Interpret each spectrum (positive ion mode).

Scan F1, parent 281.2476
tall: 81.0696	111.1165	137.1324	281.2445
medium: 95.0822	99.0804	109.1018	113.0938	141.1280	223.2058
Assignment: The ion at 141.1280 would be the monomer if this is a proton-bound dimer. Tentative formulas, best first: C18H33O2+, score 0.74. If C18H33O2+: fragment formulas: 223.2058 C15H27O+, 141.1280 C9H17O+, 137.1324 C10H17+, 111.1165 C8H15+, 109.1018 C8H13+, 99.0804 C6H11O+, 81.0696 C6H9+. Retention time: 7.3 min.

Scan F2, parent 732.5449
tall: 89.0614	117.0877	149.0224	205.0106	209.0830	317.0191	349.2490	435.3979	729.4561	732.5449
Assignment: Best ion formula, uncertain: C40H77NO8P+. What was isolated is the M+2 isotope of that ion. Retention time: 7.5 min.

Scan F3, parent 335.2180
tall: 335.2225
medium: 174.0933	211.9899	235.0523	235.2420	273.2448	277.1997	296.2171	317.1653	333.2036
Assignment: No annotation. Retention time: 7.3 min.

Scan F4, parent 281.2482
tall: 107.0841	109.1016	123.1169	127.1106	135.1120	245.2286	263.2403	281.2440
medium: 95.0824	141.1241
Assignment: By mass alone: 123.1169 C9H15+, 109.1016 C8H13+. Retention time: 7.4 min.

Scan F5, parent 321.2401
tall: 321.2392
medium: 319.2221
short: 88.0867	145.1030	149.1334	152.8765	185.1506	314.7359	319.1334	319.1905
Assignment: The ion is C18H34NaO3+. Another ion of the same compound would help confirm this. Retention time: 8.0 min.

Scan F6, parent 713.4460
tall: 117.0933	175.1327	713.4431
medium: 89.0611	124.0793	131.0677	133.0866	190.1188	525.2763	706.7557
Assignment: By mass alone: 133.0866 C6H13O3+. Possible markers: 133.0866 (polyethylene glycol unit). Retention time: 7.5 min.

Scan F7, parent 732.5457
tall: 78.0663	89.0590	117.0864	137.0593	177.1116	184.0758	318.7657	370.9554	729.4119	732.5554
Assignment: By mass alone: 89.0590 C4H9O2+. Possible markers: 89.0590 (polyethylene glycol unit). Retention time: 7.5 min.

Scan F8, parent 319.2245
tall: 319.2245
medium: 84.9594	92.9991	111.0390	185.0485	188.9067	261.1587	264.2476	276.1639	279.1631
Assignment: Best ion formula, uncertain: C18H32NaO3+. Another ion of the same compound would help confirm this. Retention time: 7.8 min.

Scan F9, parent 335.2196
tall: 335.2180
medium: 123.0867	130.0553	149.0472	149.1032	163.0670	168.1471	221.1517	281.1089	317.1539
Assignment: Best ion formula, uncertain: C18H32NaO4+. This scan alone may not settle the call. Retention time: 7.2 min.

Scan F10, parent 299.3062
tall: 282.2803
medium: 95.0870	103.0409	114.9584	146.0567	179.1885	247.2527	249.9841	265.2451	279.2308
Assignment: Tentatively N-(4-aminobutyl)tetradecanamide, CCCCCCCCCCCCCC(=O)NCCCCN or a related isomer (C18H38N2O, [M+H]+). Retention time: 7.6 min.

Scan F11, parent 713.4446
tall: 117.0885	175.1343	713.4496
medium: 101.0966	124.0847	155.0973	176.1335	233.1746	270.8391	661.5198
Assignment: By mass alone: 101.0966 C6H13O+. Retention time: 7.5 min.

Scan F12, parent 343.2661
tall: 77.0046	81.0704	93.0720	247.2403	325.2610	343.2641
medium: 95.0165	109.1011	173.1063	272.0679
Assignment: By mass alone: 109.1011 C8H13+, 81.0704 C6H9+. Retention time: 7.5 min.

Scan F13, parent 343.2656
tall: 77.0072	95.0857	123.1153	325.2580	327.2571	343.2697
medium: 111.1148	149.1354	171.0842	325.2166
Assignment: By mass alone: 95.0857 C7H11+. Retention time: 7.4 min.

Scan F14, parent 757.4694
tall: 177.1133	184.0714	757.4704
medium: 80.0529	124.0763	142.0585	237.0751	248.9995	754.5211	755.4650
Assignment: By mass alone: 124.0763 C7H10NO+. Retention time: 7.9 min.

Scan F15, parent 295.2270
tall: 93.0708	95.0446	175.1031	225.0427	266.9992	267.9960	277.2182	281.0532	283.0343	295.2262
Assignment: Best ion formula, uncertain: C18H31O3+. Much of the strong signal is not assigned to this ion. Retention time: 7.3 min.

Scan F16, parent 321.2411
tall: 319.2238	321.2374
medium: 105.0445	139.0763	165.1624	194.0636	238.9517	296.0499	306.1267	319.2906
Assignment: By mass alone: 105.0445 C6H5N2+. Retention time: 7.8 min.

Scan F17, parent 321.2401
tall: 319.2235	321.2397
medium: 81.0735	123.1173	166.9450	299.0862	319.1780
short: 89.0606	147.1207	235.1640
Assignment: Best ion formula, uncertain: C18H34NaO3+. Another ion of the same compound would help confirm this. Retention time: 7.8 min.

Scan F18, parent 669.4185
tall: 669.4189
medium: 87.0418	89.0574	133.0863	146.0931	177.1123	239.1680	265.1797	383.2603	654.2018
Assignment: By mass alone: 133.0863 C6H13O3+. Possible markers: 133.0863 (polyethylene glycol unit). Retention time: 7.5 min.

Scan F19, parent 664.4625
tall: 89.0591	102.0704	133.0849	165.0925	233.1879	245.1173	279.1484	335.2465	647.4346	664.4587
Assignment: Mass differences fit NH3 to 647.4346. By mass alone: 89.0591 C4H9O2+. Possible markers: 89.0591 (polyethylene glycol unit). Retention time: 8.0 min.

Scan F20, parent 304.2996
tall: 304.3005 [precursor]
medium: 91.0537 [C7H7+]	212.2369 [C14H30N+]
short: 76.9503	91.0053	149.1324 [C11H17+]	213.2375	234.1360	269.1945	284.2964
Assignment: The ion is C21H38N+. This scan alone may not settle the call. Confidence 0.98. Retention time: 7.7 min.

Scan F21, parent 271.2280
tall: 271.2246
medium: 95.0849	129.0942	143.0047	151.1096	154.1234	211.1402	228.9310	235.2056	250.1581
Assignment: By mass alone: 95.0849 C7H11+. Retention time: 7.9 min.

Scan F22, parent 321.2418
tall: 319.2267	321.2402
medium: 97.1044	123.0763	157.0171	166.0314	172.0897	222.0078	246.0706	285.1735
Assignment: Best ion formula, uncertain: C20H33O3+. Much of the strong signal is not assigned to this ion. Retention time: 7.8 min.

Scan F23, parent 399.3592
tall: 296.2938 [C19H38NO+]	297.2974
medium: 143.0144	298.3025	379.3146	399.3550 [precursor]
short: 213.0889	397.3280
Assignment: C23H47N2O3+; most likely C23H46N2O3 as [M+H]+. No structure assigned. This scan alone may not settle the call. Confidence 0.91. Retention time: 7.8 min.
Chance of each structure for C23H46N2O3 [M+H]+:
- pendecamaine, CCCCCCCCCCCCCCCC(=O)NCCC[N+](C)(C)CC(=O)[O-]: 0.45
- not listed: 0.55

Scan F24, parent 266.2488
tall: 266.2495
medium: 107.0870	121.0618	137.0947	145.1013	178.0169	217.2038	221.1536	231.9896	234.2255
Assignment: Best ion formula, uncertain: C17H32NO+. This scan alone may not settle the call. Retention time: 8.0 min.

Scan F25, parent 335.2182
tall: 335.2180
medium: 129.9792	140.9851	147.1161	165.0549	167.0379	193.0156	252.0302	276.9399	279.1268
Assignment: Best ion formula, uncertain: C18H32NaO4+. This scan alone may not settle the call. Retention time: 7.2 min.

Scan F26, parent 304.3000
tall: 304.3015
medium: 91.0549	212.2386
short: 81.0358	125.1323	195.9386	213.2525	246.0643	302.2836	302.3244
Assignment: Best ion formula, uncertain: C21H38N+. Retention time: 7.7 min.

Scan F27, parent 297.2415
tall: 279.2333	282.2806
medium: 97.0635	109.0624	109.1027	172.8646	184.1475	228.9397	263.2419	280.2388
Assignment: Best ion formula, uncertain: C18H33O3+. This scan alone may not settle the call. Much of the strong signal is not assigned to this ion. Retention time: 7.6 min.

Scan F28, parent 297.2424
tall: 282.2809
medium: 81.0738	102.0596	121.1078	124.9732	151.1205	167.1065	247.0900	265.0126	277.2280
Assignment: No confident match or formula. Retention time: 7.6 min.

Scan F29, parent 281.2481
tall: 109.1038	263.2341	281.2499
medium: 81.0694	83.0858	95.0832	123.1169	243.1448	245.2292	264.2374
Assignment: By mass alone: 123.1169 C9H15+, 83.0858 C6H11+, 81.0694 C6H9+. Retention time: 7.3 min.

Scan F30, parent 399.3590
tall: 296.2961 [C19H38NO+]
medium: 297.2957	399.3594 [precursor]
Assignment: C23H47N2O3+; most likely C23H46N2O3 as [M+H]+. No structure assigned. This scan alone may not settle the call. Confidence 0.91. Retention time: 7.8 min.
Chance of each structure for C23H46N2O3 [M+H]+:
- pendecamaine, CCCCCCCCCCCCCCCC(=O)NCCC[N+](C)(C)CC(=O)[O-]: 0.45
- not listed: 0.55

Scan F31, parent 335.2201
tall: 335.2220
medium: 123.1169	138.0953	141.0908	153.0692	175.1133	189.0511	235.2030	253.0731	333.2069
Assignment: By mass alone: 123.1169 C9H15+. Retention time: 7.2 min.

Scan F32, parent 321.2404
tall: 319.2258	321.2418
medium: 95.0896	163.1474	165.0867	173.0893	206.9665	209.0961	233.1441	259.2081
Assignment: By mass alone: 163.1474 C12H19+. Retention time: 8.0 min.

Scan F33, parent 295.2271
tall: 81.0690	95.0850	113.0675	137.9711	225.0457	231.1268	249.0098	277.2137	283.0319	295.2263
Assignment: Best ion formula, uncertain: C18H31O3+. Much of the strong signal is not assigned to this ion. Retention time: 7.3 min.

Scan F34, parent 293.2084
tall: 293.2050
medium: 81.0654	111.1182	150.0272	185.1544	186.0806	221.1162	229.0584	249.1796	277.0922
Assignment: No confident match or formula. Retention time: 7.9 min.

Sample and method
Acquired on: maXis 4G
Sample: run type: blank
Data set: Nobel twin study blood plasma
